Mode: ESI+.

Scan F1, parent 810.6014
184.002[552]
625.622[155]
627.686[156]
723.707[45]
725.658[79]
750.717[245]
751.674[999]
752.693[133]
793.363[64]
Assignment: Tentative composition C46H85NO8P+. Some main peaks are unassigned, so the spectrum may be mixed. Observed at 2882 s.

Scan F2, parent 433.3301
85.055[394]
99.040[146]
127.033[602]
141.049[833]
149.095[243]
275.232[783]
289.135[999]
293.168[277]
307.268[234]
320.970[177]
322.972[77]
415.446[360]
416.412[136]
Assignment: Tentative composition C27H45O4+. Some main peaks are unassigned, so the spectrum may be mixed. Observed at 2901 s.

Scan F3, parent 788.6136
184.014[999]
185.117[65] C10H17O3+
603.589[461]
647.758[64]
729.579[574] C42H82O7P+
730.717[84]
756.724[40]
770.909[48]
771.875[45]
Assignment: Tentative composition C44H87NO8P+. Observed at 2909 s.

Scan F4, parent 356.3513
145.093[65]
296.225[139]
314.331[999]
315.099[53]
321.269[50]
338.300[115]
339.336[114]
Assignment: Tentative composition C22H46NO2+. Some main peaks are unassigned, so the spectrum may be mixed. Observed at 2910 s.

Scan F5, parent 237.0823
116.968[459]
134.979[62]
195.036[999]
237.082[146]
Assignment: Reads as calcium adduct ion (CaC8H21O3S+). Observed at 2931 s.

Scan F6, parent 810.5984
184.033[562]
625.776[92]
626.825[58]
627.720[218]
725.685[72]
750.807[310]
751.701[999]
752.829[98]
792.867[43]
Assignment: Tentative composition C46H85NO8P+. Some main peaks are unassigned, so the spectrum may be mixed. Observed at 2943 s.

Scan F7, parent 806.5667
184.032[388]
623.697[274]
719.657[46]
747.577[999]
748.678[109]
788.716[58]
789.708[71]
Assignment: Tentative composition C46H81NO8P+. Observed at 2945 s.

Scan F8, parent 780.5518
146.982[327] C2H5NaO4P+
184.073[999]
575.503[176]
597.484[538]
721.475[353] C39H71NaO8P+
780.551[234] precursor
Assignment: Tentative composition C42H80NNaO8P+. Likely class: Glycerophospholipids. Observed at 2945 s.

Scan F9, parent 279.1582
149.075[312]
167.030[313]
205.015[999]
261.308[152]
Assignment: Composition C16H23O4+; not identified further. This scan alone may not settle the call. Some main peaks are unassigned, so the spectrum may be mixed. Observed at 2951 s.

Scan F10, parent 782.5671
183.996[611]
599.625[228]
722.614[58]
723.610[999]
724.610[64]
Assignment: Tentative composition C44H81NO8P+. Some main peaks are unassigned, so the spectrum may be mixed. Observed at 2960 s.

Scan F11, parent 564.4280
102.985[291] C3H3O2S+
120.995[999] C3H5O3S+
193.017[101] C6H9O5S+
Assignment: C30H62NO6S+; most likely C30H58O6S as [M+NH4]+. No structure assigned. Observed at 2960 s.
Ranked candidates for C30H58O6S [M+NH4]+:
  Propanoic acid, 3,3'-sulfonylbis-, didodecyl ester, CCCCCCCCCCCCOC(=O)CCS(=O)(=O)CCC(=O)OCCCCCCCCCCCC 46%
  none of these 54%

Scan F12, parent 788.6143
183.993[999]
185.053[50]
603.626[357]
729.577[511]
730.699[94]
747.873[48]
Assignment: Tentative composition C44H87NO8P+. Observed at 2968 s.

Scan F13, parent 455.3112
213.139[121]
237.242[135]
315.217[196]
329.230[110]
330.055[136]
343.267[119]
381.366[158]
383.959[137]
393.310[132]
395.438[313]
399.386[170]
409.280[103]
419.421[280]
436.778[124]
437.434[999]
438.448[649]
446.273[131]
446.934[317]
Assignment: Unassigned. Observed at 2980 s.

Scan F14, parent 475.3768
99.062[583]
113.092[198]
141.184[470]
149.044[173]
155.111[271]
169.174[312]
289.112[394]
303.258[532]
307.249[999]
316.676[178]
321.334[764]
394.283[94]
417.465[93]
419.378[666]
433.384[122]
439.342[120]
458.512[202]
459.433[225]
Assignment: Tentative composition C30H51O4+. This scan alone may not settle the call. Some main peaks are unassigned, so the spectrum may be mixed. Observed at 2987 s.

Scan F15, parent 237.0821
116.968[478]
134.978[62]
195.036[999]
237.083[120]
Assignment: Reads as calcium adduct ion (CaC8H21O3S+). Observed at 2997 s.

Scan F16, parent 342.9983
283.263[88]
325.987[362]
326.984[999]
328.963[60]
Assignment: Reads as inorganic or metal-containing ion. Observed at 3012 s.

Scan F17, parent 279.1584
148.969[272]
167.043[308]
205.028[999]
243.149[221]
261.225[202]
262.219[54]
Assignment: Composition C16H23O4+; not identified further. This scan alone may not settle the call. Some main peaks are unassigned, so the spectrum may be mixed. Observed at 3018 s.

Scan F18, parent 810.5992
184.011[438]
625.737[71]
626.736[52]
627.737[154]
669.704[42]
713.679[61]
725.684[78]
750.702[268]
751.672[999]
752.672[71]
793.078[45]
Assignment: Tentative composition C46H85NO8P+. Some main peaks are unassigned, so the spectrum may be mixed. Observed at 3020 s.

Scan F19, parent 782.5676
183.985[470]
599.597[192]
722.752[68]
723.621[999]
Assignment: Tentative composition C44H81NO8P+. Some main peaks are unassigned, so the spectrum may be mixed. Observed at 3028 s.

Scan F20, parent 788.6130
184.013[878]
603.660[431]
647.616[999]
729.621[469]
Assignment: Tentative composition C44H87NO8P+. Observed at 3035 s.

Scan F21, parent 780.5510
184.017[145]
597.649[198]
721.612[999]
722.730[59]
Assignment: Tentative composition C44H79NO8P+. Some main peaks are unassigned, so the spectrum may be mixed. Observed at 3037 s.

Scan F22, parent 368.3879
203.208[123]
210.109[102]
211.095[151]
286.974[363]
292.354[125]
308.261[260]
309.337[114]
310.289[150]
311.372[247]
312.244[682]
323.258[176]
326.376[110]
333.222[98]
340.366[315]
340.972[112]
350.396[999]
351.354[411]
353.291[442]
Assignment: Tentative composition C24H50NO+. Some main peaks are unassigned, so the spectrum may be mixed. Observed at 3038 s.

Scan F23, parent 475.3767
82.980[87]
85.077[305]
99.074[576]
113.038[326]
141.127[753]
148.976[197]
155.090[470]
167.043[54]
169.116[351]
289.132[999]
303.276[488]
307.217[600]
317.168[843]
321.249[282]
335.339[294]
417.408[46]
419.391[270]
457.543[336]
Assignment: By mass alone: 141.127 C9H17O+, 113.038 C9H5+. Observed at 3052 s.

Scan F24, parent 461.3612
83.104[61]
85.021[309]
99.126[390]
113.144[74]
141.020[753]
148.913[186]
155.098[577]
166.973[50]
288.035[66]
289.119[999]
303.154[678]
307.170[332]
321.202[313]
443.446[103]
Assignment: Composition C29H49O4+; not identified further. This scan alone may not settle the call. Some main peaks are unassigned, so the spectrum may be mixed. Observed at 3059 s.

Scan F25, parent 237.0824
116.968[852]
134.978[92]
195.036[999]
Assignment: Reads as calcium adduct ion (CaC8H21O3S+). Observed at 3064 s.

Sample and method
Organism or sample type: Papio anubis
MS platform: LTQ Orbitrap Velos (Thermo Scientific)
Study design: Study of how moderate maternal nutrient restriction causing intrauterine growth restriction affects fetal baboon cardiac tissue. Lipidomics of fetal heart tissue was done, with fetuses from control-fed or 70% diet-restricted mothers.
Sample metadata: material: fetal cardiac tissue
Dataset: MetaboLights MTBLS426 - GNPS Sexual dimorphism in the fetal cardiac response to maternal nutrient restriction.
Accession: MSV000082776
